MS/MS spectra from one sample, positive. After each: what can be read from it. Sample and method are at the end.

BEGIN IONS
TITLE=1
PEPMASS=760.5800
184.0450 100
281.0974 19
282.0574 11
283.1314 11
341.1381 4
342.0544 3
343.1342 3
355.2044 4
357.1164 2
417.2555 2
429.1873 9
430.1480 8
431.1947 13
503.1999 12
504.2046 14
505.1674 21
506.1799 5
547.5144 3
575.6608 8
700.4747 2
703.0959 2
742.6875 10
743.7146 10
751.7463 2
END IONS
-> Best ion formula, uncertain: C42H83NO8P+. This scan alone may not settle the call. RT 2249 s.

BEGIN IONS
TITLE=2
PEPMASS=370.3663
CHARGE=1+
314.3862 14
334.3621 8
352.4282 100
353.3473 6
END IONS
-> Best ion formula, uncertain: C23H48NO2+. Much of the strong signal is not assigned to this ion. RT 2310 s.

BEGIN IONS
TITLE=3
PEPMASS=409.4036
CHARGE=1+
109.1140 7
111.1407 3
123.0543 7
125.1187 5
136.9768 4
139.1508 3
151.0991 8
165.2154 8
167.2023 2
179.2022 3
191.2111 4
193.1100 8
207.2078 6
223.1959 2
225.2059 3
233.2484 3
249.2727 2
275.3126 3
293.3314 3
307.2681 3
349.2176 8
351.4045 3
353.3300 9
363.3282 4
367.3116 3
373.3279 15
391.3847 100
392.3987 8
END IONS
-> The ion is C27H53O2+. This scan alone may not settle the call. Much of the strong signal is not assigned to this ion. RT 2331 s.

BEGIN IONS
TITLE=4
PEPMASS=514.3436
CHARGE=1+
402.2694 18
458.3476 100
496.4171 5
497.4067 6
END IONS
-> Best ion formula, uncertain: C31H49NO3P+. Another ion of the same compound would help confirm this. Much of the strong signal is not assigned to this ion. RT 2373 s.

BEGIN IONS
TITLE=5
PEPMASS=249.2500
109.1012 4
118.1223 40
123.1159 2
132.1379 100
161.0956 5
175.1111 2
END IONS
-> Unassigned. RT 2688 s.

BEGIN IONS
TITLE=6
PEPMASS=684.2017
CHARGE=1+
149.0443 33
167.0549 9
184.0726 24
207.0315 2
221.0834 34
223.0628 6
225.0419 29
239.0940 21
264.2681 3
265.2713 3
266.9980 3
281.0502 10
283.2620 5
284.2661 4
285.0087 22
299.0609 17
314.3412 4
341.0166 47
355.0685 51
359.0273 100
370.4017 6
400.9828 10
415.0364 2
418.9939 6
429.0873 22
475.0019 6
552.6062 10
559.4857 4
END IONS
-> Likely siloxane background ion. Estimated probability 0.95. RT 2715 s.

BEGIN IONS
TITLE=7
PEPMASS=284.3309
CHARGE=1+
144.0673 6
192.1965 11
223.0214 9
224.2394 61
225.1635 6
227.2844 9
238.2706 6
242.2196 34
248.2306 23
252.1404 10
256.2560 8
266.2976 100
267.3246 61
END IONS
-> The ion is C19H42N+. RT 2776 s.

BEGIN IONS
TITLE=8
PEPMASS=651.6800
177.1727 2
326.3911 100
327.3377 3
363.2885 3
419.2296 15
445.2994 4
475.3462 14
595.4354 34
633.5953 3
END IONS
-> Best ion formula, uncertain: C42H87N2O2+. This scan alone may not settle the call. Much of the strong signal is not assigned to this ion. RT 2835 s.

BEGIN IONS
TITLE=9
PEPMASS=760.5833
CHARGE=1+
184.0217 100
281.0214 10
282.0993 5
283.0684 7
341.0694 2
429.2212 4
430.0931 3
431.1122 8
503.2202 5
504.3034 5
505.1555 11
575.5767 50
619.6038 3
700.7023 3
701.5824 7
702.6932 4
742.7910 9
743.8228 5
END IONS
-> Best ion formula, uncertain: C42H83NO8P+. RT 2849 s.

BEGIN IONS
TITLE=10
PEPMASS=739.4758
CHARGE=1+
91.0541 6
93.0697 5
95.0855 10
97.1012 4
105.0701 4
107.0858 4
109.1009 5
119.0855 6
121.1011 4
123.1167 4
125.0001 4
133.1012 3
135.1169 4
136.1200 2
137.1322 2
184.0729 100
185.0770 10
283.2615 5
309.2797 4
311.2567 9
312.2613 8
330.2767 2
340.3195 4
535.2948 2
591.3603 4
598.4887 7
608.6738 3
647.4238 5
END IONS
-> Small ions: 119.0855 C9H11+, 109.1009 C8H13+, 95.0855 C7H11+, 93.0697 C7H9+, 91.0541 C7H7+. RT 3146 s.

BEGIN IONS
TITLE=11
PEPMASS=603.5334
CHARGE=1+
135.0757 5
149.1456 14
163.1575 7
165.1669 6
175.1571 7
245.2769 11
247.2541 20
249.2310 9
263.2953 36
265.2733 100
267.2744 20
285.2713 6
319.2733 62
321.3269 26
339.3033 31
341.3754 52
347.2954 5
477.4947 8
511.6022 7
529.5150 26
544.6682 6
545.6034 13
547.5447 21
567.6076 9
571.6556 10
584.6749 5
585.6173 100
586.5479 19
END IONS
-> Best ion formula, uncertain: C39H71O4+. RT 3160 s.

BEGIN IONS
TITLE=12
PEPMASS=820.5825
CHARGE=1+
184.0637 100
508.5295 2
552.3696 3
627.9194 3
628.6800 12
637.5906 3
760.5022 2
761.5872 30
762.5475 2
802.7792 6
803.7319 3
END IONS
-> Best ion formula, uncertain: C47H83NO8P+. RT 3240 s.

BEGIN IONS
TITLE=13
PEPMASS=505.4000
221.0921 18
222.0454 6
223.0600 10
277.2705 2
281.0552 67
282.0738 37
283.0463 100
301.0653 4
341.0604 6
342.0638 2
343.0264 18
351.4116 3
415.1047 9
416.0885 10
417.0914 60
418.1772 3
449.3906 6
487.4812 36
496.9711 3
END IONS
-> Likely siloxane background ion. This scan alone may not settle the call. Estimated probability 0.93. RT 3378 s.

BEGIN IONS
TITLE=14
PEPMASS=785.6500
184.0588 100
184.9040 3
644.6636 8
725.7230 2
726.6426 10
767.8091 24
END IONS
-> Best ion formula, uncertain: C45H90N2O6P+. RT 3580 s.

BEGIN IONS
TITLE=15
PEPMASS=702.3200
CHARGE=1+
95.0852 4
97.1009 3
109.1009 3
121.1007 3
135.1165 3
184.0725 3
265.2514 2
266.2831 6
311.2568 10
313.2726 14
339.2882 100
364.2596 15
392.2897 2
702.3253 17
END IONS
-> Candidate ion formulas, none certain: C31H54NNaO13P+ (score 0.08, explains 100%). RT 3619 s.

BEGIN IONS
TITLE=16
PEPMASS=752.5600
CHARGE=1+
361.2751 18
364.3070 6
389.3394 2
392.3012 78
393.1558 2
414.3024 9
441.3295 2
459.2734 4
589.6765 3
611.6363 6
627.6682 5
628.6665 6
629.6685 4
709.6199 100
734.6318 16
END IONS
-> Best ion formula, uncertain: C43H79NO7P+. Much of the strong signal is not assigned to this ion. RT 3704 s.

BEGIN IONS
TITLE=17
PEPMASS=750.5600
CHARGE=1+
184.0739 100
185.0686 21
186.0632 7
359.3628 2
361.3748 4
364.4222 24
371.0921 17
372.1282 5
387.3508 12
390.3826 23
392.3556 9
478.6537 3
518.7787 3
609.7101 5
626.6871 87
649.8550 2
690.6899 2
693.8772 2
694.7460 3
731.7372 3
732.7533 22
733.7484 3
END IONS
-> Tentatively the lipid PS O-34:0 (C40H80NO9P, [M+H]+). Estimated probability 0.64. RT 3782 s.
Peak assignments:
  185.0686 C8H11NO4+•
  387.3508 C26H45NO+•

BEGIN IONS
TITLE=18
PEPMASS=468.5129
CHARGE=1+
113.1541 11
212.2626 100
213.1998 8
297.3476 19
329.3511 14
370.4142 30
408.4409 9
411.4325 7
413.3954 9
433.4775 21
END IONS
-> Best ion formula, uncertain: C31H66NO+. RT 3818 s.

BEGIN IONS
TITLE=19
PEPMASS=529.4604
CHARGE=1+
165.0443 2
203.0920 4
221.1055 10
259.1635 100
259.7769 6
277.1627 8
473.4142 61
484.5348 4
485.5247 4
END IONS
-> The ion is C35H61O3+. This scan alone may not settle the call. Much of the strong signal is not assigned to this ion. RT 3826 s.

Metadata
Sample origin: Homo sapiens
Mass spectrometer: LTQ Orbitrap Velos
Sample metadata: method: lipidomics LC-MS/MS, HSST3 column, positive mode; treatment: icMERS-CoV infection; time: 12 h; material: primary lung fibroblasts
Dataset: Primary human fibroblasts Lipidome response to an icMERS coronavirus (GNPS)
